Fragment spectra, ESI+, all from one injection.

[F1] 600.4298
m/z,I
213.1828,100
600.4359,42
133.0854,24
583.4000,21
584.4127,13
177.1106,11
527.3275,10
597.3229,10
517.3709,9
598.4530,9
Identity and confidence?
The ion is C29H62NO11+. This scan alone may not settle the call. Eluted at 355 s.

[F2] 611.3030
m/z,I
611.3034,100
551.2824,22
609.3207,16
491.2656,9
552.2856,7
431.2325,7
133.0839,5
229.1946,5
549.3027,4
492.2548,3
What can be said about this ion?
Best ion formula, uncertain: C29H48NaO12+. This scan alone may not settle the call. Estimated probability 0.86. Eluted at 357 s.
Peaks:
- 229.1946 C17H25+
- 491.2656 C27H39O8+
- 549.3027 C28H46NaO9+ (loss of CH2O3)
- 551.2824 C27H44NaO10+ (loss of C2H4O2)
- 611.3034 precursor

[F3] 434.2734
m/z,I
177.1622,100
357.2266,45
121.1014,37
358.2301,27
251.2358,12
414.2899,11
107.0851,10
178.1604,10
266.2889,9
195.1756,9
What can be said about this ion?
Best ion formula, uncertain: C21H40NO8+. This scan alone may not settle the call. Eluted at 356 s.

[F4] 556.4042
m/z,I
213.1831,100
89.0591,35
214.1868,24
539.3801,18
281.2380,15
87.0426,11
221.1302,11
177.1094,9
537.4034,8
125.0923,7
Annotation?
The ion is C27H58NO10+. This scan alone may not settle the call. Eluted at 356 s.

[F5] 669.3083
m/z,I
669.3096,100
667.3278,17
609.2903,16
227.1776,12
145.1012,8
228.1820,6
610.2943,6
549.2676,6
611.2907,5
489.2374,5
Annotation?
Best ion formula, uncertain: C31H50NaO14+. Estimated probability 0.72. Eluted at 345 s.
Peaks:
- 145.1012 C11H13+
- 669.3096 precursor

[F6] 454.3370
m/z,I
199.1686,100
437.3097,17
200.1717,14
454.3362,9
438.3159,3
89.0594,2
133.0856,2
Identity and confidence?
Likely CCCCCCCCCC(=O)OCCOCCOCCOCCOCCOCCO (C22H44O8, [M+NH4]+). Likely class: Fatty Acyls. Estimated probability 0.77. Eluted at 334 s.
Peaks:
- 199.1686 C12H23O2+ (piece *CCOC(=O)CCCCCCCCC)
- 437.3097 C22H45O8+ (loss of NH3)
- 454.3362 precursor
Structure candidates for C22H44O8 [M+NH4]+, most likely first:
- CCCCCCCCCC(=O)OCCOCCOCCOCCOCCOCCO: 0.77
- other: 0.23

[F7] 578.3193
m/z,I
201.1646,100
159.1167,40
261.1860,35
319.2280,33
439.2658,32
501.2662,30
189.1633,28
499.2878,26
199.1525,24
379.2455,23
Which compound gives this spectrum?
Best ion formula, uncertain: C27H48NO12+. This scan alone may not settle the call. Estimated probability 0.78. Eluted at 330 s.
Peaks:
- 159.1167 C12H15+
- 189.1633 C14H21+
- 201.1646 C15H21+
- 261.1860 C17H25O2+
- 319.2280 C20H31O3+
- 379.2455 C22H35O5+
- 439.2658 C24H39O7+
- 499.2878 C26H43O9+ (loss of CH5NO3)
- 501.2662 C25H41O10+ (loss of C2H7NO2)

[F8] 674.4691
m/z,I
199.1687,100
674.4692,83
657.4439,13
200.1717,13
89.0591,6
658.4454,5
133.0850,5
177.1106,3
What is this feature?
Likely CCCCCCCCCC(=O)OCCOCCOCCOCCOCCOCCOCCOCCOCCOCCOCCO (C32H64O13, [M+NH4]+). Likely class: Fatty Acyls. Estimated probability 0.76. Eluted at 335 s.
Peaks:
- 89.0591 C4H9O2+ (piece *CCOCCO)
- 133.0850 C6H13O3+ (piece *CCOCCOCCO)
- 199.1687 C12H23O2+ (piece *CCOC(=O)CCCCCCCCC)
- 657.4439 C32H65O13+ (loss of NH3)
- 674.4692 precursor
Structure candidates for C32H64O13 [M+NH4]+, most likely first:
- CCCCCCCCCC(=O)OCCOCCOCCOCCOCCOCCOCCOCCOCCOCCOCCO: 0.76
- other: 0.24

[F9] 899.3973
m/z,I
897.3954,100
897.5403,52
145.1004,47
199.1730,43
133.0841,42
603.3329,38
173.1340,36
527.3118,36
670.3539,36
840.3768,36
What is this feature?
Fragments with one fitting formula: 145.1004 C11H13+. Eluted at 341 s.

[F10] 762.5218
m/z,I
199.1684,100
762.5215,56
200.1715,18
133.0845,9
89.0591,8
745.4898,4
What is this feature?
Likely CCCCCCCCCC(=O)OCCOCCOCCOCCOCCOCCOCCOCCOCCOCCOCCOCCOCCO (C36H72O15, [M+NH4]+). Likely class: Fatty Acyls. Estimated probability 0.73. Eluted at 338 s.
Peaks:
- 89.0591 C4H9O2+ (piece *CCOCCO)
- 199.1684 C12H23O2+ (piece *CCOC(=O)CCCCCCCCC)
- 762.5215 precursor
Structure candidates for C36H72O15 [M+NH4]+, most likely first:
- CCCCCCCCCC(=O)OCCOCCOCCOCCOCCOCCOCCOCCOCCOCCOCCOCCOCCO: 0.73
- other: 0.27

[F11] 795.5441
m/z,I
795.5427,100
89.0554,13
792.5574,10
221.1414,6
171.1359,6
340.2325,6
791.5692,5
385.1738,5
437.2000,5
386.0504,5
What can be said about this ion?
Best ion formula, uncertain: C39H80NaO14+. Another ion of the same compound would help confirm this. Eluted at 349 s.

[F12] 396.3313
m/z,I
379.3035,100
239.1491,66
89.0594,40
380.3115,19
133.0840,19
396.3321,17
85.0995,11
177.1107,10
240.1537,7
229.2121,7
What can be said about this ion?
Tentatively 2-[2-[2-[2-(2-decoxyethoxy)ethoxy]ethoxy]ethoxy]ethanol, CCCCCCCCCCOCCOCCOCCOCCOCCO or a related isomer (C20H42O6, [M+NH4]+). Likely class: Organooxygen compounds. This scan alone may not settle the call. Estimated probability 0.52. Eluted at 353 s.
Peaks:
- 89.0594 C4H9O2+
- 177.1107 C8H17O4+
- 239.1491 C10H23O6+
- 379.3035 C20H43O6+ (loss of NH3)
- 396.3321 precursor
Structure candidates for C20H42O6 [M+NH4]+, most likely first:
- 2-[2-[2-[2-(2-decoxyethoxy)ethoxy]ethoxy]ethoxy]ethanol, CCCCCCCCCCOCCOCCOCCOCCOCCO: 0.52
- CCCCC(C)CCCCOCCOCCOCCOCCOCCO: 0.06
- CCCCCC(CCC)COCCOCCOCCOCCOCCO: 0.04
- other: 0.38

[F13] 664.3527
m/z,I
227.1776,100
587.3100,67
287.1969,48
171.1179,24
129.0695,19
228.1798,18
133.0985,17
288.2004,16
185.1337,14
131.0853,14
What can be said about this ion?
Best ion formula, uncertain: C31H54NO14+. Another ion of the same compound would help confirm this. Estimated probability 0.76. Eluted at 343 s.
Peaks:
- 129.0695 C10H9+
- 131.0853 C10H11+
- 227.1776 C17H23+

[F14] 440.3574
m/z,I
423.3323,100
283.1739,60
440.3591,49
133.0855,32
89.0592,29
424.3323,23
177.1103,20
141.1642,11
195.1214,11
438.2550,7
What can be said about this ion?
Tentatively CCCCCCCCCCOCCOCCOCCOCCOCCOCCO or a related isomer (C22H46O7, [M+NH4]+). Likely class: Organooxygen compounds. Estimated probability 0.61. Eluted at 351 s.
Peaks:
- 89.0592 C4H9O2+
- 133.0855 C6H13O3+
- 141.1642 C10H21+
- 195.1214 C8H19O5+
- 283.1739 C12H27O7+
- 423.3323 C22H47O7+ (loss of NH3)
- 440.3591 precursor
Structure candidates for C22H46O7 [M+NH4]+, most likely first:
- CCCCCCCCCCOCCOCCOCCOCCOCCOCCO: 0.61
- CC(C)CCCCCCCOCCOCCOCCOCCOCCOCCO: 0.05
- CCCCCC(CCC)COCCOCCOCCOCCOCCOCCO: 0.03
- other: 0.31

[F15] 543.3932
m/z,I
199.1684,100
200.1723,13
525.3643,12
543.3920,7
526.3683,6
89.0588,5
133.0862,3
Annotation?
Tentatively 2-Nonylquinolin-4(1h)-One, CCCCCCCCCc1cc(=O)c2ccccc2[nH]1 or a related isomer (C18H25NO, [2M+H]+). Another ion of the same compound would help confirm this. Estimated probability 0.52. Eluted at 338 s.
Peaks:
- 199.1684 C12H23O2+
- 543.3920 precursor

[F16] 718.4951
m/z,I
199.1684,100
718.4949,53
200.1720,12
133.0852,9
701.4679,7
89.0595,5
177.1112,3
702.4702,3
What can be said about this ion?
Tentatively CCCCCCCCCC(=O)OCCOCCOCCOCCOCCOCCOCCOCCOCCOCCOCCOCCO (C34H68O14, [M+NH4]+). Likely class: Fatty Acyls. Estimated probability 0.63. Eluted at 336 s.
Peaks:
- 89.0595 C4H9O2+
- 133.0852 C6H13O3+
- 199.1684 C12H23O2+
- 701.4679 C34H69O14+ (loss of NH3)
- 718.4949 precursor
Structure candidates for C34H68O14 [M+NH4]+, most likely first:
- CCCCCCCCCC(=O)OCCOCCOCCOCCOCCOCCOCCOCCOCCOCCOCCOCCO: 0.63
- other: 0.37

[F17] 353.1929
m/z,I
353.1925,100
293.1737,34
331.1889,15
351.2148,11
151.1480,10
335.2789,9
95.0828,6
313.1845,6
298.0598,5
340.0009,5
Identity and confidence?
Best ion formula, uncertain: C17H30NaO6+. Eluted at 331 s.

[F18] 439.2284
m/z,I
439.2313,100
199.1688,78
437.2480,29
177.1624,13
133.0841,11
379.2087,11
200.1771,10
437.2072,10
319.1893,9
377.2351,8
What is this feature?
Ion C21H36NaO8+, likely [M+Na]+ of C21H36O8; structure open. Likely class: Carboxylic acids and derivatives. Estimated probability 0.87. Eluted at 339 s.
Peaks:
- 177.1624 C13H21+
- 199.1688 C12H23O2+
- 379.2087 C19H32NaO6+ (loss of C2H4O2)
- 439.2313 precursor
Structure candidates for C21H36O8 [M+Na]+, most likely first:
- [(2S,3S,4R)-2,3,4-triacetyloxytridecyl] acetate, CCCCCCCCCC(OC(C)=O)C(OC(C)=O)C(COC(C)=O)OC(C)=O: 0.16
- [7-acetyloxy-4,4-bis(3-acetyloxypropyl)heptyl] acetate, CC(=O)OCCCC(CCCOC(C)=O)(CCCOC(C)=O)CCCOC(C)=O: 0.09
- other: 0.75

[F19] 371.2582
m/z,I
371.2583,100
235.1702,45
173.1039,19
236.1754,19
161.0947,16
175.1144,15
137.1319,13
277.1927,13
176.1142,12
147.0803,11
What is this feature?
The ion is C24H35O3+. Eluted at 346 s.

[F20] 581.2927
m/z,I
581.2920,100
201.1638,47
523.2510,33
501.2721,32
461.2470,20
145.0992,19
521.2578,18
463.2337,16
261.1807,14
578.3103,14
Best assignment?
Best ion formula, uncertain: C28H46NaO11+. This scan alone may not settle the call. Eluted at 329 s.

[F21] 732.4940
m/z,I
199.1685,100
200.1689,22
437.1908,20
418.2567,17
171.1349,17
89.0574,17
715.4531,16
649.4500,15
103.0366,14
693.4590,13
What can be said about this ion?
Unassigned. Eluted at 338 s.

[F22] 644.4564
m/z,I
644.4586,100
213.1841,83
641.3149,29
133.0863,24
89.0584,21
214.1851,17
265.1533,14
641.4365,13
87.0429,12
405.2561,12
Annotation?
The ion is C31H66NO12+. This scan alone may not settle the call. Eluted at 355 s.

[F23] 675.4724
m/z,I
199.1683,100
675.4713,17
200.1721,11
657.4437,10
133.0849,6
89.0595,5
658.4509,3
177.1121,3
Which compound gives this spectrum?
Tentatively CCCCCCCCCC(=O)OCCOCCOCCOCCOCCOCCOCCOCCOCCOCCOCCO (C32H64O13, [M+NH4]+). Likely class: Fatty Acyls. What was isolated is the M+1 isotope of that ion. Estimated probability 0.69. Eluted at 338 s.

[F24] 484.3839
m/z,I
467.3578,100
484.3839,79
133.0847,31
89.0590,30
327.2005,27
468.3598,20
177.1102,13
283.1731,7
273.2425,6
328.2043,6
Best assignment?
Tentatively CCCCCCCCCCOCCOCCOCCOCCOCCOCCOCCO or a related isomer (C24H50O8, [M+NH4]+). Likely class: Organooxygen compounds. Estimated probability 0.57. Eluted at 353 s.
Peaks:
- 89.0590 C4H9O2+
- 133.0847 C6H13O3+
- 283.1731 C12H27O7+
- 327.2005 C14H31O8+
- 467.3578 C24H51O8+ (loss of NH3)
- 484.3839 precursor
Structure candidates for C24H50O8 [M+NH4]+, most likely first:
- CCCCCCCCCCOCCOCCOCCOCCOCCOCCOCCO: 0.57
- CC(C)CCCCCCCOCCOCCOCCOCCOCCOCCOCCO: 0.06
- other: 0.37

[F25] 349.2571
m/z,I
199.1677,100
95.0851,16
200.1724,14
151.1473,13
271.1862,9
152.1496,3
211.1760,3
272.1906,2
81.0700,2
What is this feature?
Likely 2-[2-[2-(2-hydroxyethoxy)ethoxy]ethoxy]ethyl decanoate, CCCCCCCCCC(=O)OCCOCCOCCOCCO (C18H36O6, [M+H]+). Likely class: Fatty Acyls. Estimated probability 0.71. Eluted at 333 s.
Peaks:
- 95.0851 C7H11+
- 151.1473 C11H19+
- 199.1677 C12H23O2+ (piece *CCOC(=O)CCCCCCCCC)
Structure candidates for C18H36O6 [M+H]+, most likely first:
- 2-[2-[2-(2-hydroxyethoxy)ethoxy]ethoxy]ethyl decanoate, CCCCCCCCCC(=O)OCCOCCOCCOCCO: 0.71
- other: 0.29

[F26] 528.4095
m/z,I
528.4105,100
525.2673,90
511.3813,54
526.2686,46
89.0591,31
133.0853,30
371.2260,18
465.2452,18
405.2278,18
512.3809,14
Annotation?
Ion C26H58NO9+, likely [M+NH4]+ of C26H54O9; structure open. Eluted at 351 s.

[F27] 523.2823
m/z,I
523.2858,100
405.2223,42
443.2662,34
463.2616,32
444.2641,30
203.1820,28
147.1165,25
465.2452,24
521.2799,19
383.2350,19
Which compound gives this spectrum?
Losses from the precursor: C2H4O2 to 463.2616. Fragments with one fitting formula: 147.1165 C11H15+. Eluted at 347 s.

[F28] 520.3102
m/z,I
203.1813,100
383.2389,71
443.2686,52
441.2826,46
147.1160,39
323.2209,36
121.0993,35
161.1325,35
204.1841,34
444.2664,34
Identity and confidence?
The ion is C25H46NO10+. This scan alone may not settle the call. Eluted at 348 s.

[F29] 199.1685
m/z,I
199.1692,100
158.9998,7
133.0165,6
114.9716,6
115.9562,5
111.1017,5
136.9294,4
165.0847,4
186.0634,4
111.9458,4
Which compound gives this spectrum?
Best ion formula, uncertain: C12H23O2+. This scan alone may not settle the call. Eluted at 331 s.

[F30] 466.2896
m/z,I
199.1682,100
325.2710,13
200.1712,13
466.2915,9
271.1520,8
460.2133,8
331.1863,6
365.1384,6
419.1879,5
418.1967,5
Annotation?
Best ion formula, uncertain: C22H45NO7P+. This scan alone may not settle the call. Estimated probability 0.88. Eluted at 338 s.
Peaks:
- 199.1682 C12H23O2+
- 331.1863 C13H32O7P+
- 466.2915 precursor

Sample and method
Organism or sample type: Homo sapiens
Instrument: maXis impact HD
Extract: 90% ethanol-water
Material: stool (fecal swab)
Method: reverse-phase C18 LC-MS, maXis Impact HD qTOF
Data set: American Gut Phase 1 - Metabolomics
